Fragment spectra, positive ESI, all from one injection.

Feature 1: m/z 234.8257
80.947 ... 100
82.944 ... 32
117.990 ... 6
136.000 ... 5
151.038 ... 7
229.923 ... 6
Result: Likely inorganic or metal-containing ion. Estimated probability 0.80. tR 0.8 min.

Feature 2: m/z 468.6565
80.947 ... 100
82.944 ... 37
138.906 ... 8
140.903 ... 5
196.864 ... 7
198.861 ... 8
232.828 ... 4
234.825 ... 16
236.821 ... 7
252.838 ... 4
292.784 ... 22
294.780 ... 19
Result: Likely inorganic or metal-containing ion. Estimated probability 0.80. tR 0.8 min.

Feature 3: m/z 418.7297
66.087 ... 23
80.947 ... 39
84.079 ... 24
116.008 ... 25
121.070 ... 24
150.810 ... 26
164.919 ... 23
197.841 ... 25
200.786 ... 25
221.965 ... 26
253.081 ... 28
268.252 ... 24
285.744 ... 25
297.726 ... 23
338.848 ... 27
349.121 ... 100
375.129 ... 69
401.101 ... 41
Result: Likely inorganic or metal-containing ion. This scan alone may not settle the call. Estimated probability 0.78. tR 0.8 min.

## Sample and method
Source given for the study: environmental samples
Acquired on: LTQ Orbitrap Elite
Material: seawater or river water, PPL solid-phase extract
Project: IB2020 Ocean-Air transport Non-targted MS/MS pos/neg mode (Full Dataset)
